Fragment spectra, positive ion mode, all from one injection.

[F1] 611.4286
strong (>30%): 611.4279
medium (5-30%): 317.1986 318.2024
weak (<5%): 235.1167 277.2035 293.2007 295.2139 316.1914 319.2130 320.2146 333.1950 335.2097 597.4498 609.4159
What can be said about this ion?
Ranked ion formulas (unconfirmed): C33H59N2O8+, score 0.23. It comes off at 6.6 min.

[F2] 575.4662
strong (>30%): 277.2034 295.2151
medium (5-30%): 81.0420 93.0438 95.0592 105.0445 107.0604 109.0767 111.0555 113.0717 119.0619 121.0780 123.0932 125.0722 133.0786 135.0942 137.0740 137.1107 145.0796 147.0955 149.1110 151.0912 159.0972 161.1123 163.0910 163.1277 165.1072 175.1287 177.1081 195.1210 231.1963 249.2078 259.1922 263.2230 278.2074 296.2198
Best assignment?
Small ions: 113.0717 C5H9N2O+, 111.0555 C5H7N2O+, 109.0767 C6H9N2+, 107.0604 C6H7N2+, 105.0445 C6H5N2+. It comes off at 6.7 min.

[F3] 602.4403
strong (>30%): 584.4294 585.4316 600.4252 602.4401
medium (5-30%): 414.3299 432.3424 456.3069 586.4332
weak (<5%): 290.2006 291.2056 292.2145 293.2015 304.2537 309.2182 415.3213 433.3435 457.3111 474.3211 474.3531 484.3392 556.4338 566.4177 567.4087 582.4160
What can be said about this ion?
Ion C34H61NNaO6+, likely [M+Na]+ of C34H61NO6; structure open. It comes off at 6.7 min.
Peak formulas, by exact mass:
432.3424 C25H47NNaO3+
456.3069 C26H43NNaO4+
556.4338 C33H59NNaO4+ (loss of CH2O2)
584.4294 C34H59NNaO5+ (loss of H2O)
602.4401 C34H61NNaO6+ precursor

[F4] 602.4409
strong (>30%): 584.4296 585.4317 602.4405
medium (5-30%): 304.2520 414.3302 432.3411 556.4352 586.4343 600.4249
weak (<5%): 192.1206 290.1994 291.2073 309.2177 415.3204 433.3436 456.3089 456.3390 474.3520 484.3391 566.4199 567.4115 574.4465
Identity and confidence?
Ion C34H61NNaO6+, likely [M+Na]+ of C34H61NO6; structure open. It comes off at 6.7 min.
Peak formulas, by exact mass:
556.4352 C33H59NNaO4+ (loss of CH2O2)
584.4296 C34H59NNaO5+ (loss of H2O)
602.4405 C34H61NNaO6+ precursor

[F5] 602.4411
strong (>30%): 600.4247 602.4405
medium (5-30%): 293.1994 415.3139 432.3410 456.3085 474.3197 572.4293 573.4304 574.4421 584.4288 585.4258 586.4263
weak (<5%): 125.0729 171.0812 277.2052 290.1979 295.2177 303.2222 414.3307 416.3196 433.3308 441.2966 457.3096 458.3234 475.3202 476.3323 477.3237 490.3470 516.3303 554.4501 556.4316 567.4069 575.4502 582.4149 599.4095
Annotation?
Tentative composition C34H61NNaO6+. It comes off at 6.7 min.

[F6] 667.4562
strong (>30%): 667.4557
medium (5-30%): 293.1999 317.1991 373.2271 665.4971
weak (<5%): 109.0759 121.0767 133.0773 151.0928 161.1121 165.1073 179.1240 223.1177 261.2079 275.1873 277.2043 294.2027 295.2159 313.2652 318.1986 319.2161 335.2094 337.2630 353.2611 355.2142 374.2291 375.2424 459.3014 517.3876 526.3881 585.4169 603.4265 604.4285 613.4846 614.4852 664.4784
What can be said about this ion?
Small ions: 109.0759 C6H9N2+. It comes off at 6.7 min.

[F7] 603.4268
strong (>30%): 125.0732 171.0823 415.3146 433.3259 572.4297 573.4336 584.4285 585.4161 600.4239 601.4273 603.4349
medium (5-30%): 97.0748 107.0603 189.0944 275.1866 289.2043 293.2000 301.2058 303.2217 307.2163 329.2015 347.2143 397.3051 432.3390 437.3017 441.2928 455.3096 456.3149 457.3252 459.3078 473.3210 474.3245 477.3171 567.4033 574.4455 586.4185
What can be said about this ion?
Losses from the precursor: H2O to 585.4161, 2 H2O to 567.4033. Small ions: 107.0603 C6H7N2+. It comes off at 6.8 min.

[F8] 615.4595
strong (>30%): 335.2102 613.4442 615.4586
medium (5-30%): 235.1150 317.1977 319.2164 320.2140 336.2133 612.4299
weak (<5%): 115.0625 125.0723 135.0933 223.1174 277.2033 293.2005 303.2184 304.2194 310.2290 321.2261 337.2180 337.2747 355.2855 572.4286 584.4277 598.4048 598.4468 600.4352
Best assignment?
Ranked ion formulas (unconfirmed): C33H63N2O8+, score 0.26. It comes off at 6.8 min.

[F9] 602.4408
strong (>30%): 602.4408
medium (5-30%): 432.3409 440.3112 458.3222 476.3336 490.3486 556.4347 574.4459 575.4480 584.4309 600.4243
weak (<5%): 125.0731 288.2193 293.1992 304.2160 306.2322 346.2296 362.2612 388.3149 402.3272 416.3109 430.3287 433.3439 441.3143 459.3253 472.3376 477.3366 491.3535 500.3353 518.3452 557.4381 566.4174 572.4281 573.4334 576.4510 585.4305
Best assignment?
Ion C34H61NNaO6+, likely [M+Na]+ of C34H61NO6; structure open. It comes off at 6.8 min.
Peak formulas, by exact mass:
430.3287 C25H45NNaO3+
432.3409 C31H44O+•
458.3222 C26H45NNaO4+
472.3376 C27H47NNaO4+
476.3336 C26H47NNaO5+
490.3486 C27H49NNaO5+
500.3353 C28H47NNaO5+
518.3452 C28H49NNaO6+ (loss of C6H12)
556.4347 C33H59NNaO4+ (loss of CH2O2)
572.4281 C33H59NNaO5+ (loss of CH2O)
574.4459 C33H61NNaO5+ (loss of CO)
584.4309 C34H59NNaO5+ (loss of H2O)
602.4408 C34H61NNaO6+ precursor

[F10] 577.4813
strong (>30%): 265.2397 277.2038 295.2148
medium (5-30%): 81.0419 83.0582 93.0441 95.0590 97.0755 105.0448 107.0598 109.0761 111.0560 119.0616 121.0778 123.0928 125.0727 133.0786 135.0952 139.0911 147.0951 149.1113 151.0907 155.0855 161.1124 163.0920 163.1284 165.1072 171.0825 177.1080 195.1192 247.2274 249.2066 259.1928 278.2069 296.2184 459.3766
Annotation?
Small ions: 155.0855 C12H11+, 111.0560 C5H7N2O+, 109.0761 C6H9N2+, 107.0598 C6H7N2+, 105.0448 C6H5N2+, 97.0755 C5H9N2+, 93.0441 C5H5N2+. It comes off at 6.8 min.

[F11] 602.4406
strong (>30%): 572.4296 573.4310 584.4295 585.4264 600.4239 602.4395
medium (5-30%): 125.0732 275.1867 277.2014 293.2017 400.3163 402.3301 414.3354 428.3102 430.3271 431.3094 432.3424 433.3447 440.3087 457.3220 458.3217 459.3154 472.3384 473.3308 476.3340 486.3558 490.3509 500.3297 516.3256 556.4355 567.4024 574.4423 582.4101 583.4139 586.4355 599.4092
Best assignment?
Ion C34H61NNaO6+, likely [M+Na]+ of C34H61NO6; structure open. It comes off at 6.8 min.

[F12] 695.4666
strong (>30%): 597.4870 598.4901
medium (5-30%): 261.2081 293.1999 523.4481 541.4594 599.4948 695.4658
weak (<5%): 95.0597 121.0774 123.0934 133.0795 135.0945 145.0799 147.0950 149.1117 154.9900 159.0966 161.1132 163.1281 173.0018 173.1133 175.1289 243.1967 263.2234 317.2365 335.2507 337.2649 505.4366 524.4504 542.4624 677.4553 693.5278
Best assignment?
Tentative composition C39H68O8P+. It comes off at 6.9 min.
Peak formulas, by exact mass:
541.4594 C36H61O3+
597.4870 C39H65O4+ (loss of H3PO4)
695.4658 C39H68O8P+ precursor

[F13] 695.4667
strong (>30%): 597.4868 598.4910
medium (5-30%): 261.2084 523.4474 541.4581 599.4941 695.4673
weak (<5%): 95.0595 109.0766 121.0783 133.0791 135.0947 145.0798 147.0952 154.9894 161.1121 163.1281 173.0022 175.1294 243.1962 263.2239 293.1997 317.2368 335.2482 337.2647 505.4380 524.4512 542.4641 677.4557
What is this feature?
Tentative composition C39H68O8P+. It comes off at 6.9 min.
Peak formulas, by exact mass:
597.4868 C39H65O4+ (loss of H3PO4)
695.4673 C39H68O8P+ precursor

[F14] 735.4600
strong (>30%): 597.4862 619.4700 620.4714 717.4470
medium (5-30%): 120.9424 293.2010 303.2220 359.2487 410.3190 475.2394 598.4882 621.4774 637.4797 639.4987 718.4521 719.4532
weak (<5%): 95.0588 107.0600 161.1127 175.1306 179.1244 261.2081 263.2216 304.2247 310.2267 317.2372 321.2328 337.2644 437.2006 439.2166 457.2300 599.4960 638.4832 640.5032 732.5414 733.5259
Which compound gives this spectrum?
Tentative composition C39H69NaO9P+. This scan alone may not settle the call. It comes off at 6.9 min.
Peak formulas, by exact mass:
597.4862 C37H66NaO4+
637.4797 C39H66NaO5+ (loss of H3PO4)
639.4987 C39H68NaO5+ (loss of HO4P)
717.4470 C39H67NaO8P+ (loss of H2O)
718.4521 C39H68NaO8P+•

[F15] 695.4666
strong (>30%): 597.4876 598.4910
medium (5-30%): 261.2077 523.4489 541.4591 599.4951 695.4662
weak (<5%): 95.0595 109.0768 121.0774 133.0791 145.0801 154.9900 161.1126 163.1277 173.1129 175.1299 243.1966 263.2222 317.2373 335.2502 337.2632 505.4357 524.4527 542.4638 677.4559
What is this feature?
Tentative composition C39H68O8P+. It comes off at 6.9 min.
Peak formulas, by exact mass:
541.4591 C36H61O3+
597.4876 C39H65O4+ (loss of H3PO4)
695.4662 C39H68O8P+ precursor

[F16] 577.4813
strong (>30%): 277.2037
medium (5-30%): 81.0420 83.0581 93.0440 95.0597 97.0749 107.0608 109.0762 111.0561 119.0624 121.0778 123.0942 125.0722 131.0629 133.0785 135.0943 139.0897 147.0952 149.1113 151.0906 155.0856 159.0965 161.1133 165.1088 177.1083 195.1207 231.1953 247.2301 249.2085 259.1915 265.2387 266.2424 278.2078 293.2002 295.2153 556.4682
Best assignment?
Small ions: 155.0856 C12H11+, 111.0561 C5H7N2O+, 109.0762 C6H9N2+, 107.0608 C6H7N2+, 95.0597 C5H7N2+, 93.0440 C5H5N2+. It comes off at 6.9 min.

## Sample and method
Organism or sample type: Ramariopsis kunzei
MS platform: impact HD
Material: mushroom fruiting body tissue
Extract: methanol
Setting: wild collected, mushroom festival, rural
Data set: Mount Pisgah Mushrooms 2019 Samples
Repository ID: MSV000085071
